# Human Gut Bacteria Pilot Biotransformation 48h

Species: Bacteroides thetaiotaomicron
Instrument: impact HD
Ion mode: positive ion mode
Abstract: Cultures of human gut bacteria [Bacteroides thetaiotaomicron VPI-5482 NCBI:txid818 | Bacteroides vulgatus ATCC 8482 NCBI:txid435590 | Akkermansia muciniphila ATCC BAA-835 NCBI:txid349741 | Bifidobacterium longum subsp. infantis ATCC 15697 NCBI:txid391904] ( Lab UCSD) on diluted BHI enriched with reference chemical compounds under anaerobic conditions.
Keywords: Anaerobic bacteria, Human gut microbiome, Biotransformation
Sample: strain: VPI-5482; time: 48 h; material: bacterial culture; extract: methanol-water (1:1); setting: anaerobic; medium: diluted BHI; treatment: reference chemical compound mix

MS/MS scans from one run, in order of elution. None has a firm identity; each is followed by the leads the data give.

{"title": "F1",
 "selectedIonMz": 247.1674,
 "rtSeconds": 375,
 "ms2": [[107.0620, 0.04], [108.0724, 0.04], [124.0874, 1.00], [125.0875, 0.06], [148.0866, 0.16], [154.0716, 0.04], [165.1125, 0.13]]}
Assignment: Best ion formula, uncertain: C12H19N6+. This scan alone may not settle the call.
Annotated peaks: 124.0874: C6H10N3+ (loss of C6H9N3)

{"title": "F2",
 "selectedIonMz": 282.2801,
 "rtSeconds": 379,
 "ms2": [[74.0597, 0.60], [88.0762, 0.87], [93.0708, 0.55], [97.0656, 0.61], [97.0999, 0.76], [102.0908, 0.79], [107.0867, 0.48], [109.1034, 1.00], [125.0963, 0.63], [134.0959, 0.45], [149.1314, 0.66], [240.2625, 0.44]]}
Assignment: The ion is C18H36NO+.

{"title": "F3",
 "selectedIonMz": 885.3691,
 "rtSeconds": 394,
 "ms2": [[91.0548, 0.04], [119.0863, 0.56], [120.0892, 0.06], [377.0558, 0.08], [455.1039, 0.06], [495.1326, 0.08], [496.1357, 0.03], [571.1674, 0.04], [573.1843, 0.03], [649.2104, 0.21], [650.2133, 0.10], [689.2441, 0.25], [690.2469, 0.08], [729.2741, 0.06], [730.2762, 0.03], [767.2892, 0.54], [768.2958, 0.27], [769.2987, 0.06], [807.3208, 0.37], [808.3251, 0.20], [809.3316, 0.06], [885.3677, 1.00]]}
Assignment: Losses from the precursor: C6H6 to 807.3208. Small ions: 119.0863 C9H11+, 91.0548 C7H7+.

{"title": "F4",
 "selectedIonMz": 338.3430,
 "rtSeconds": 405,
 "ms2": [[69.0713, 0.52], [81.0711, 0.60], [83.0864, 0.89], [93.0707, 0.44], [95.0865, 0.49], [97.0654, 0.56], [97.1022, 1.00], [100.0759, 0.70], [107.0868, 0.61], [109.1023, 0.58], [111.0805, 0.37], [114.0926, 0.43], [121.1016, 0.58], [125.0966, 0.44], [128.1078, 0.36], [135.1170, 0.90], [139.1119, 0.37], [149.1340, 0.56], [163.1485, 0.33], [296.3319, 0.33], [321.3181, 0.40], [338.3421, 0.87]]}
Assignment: Ion C22H44NO+, likely [M+H]+ of C22H43NO; structure open.
Annotated peaks: 338.3421: C22H44NO+ precursor | 321.3181: C22H41O+ (loss of NH3) | 296.3319: C20H42N+ (loss of C2H2O) | 163.1485: C12H19+ (loss of C10H25NO) | 149.1340: C11H17+ (loss of C11H27NO) | 139.1119: C9H15O+ (loss of C13H29N) | 135.1170: C10H15+ | 128.1078: C7H14NO+ | 125.0966: C8H13O+ | 121.1016: C9H13+ | 114.0926: C6H12NO+ | 111.0805: C7H11O+ | 109.1023: C8H13+ | 107.0868: C8H11+ | 100.0759: C5H10NO+ | 97.1022: C7H13+ | 97.0654: C6H9O+ | 95.0865: C7H11+ | 93.0707: C7H9+ | 83.0864: C6H11+ | 81.0711: C6H9+

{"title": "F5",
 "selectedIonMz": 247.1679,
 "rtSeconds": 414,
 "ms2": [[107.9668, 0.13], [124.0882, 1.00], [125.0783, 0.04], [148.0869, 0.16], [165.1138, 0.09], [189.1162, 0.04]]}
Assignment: Best ion formula, uncertain: C12H19N6+.
Annotated peaks: 165.1138: C8H13N4+ (loss of C4H6N2) | 148.0869: C8H10N3+ (loss of C4H9N3) | 124.0882: C6H10N3+ (loss of C6H9N3)

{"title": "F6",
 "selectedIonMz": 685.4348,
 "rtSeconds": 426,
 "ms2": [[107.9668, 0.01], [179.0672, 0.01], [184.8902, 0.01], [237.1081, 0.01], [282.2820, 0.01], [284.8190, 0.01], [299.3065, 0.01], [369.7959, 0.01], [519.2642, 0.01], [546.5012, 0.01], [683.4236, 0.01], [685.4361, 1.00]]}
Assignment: Likely siloxane background ion. This scan alone may not settle the call.

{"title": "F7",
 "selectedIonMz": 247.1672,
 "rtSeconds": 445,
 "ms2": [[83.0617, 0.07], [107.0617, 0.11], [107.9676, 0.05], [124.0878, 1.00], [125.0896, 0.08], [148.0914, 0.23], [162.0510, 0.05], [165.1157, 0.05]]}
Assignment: Best ion formula, uncertain: C12H19N6+.
Annotated peaks: 124.0878: C6H10N3+ (loss of C6H9N3) | 107.0617: C6H7N2+ (loss of C6H12N4) | 83.0617: C4H7N2+ (loss of C8H12N4)

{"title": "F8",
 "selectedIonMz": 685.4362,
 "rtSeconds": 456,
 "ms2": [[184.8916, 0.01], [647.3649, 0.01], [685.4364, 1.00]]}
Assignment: Likely siloxane background ion. This scan alone may not settle the call.
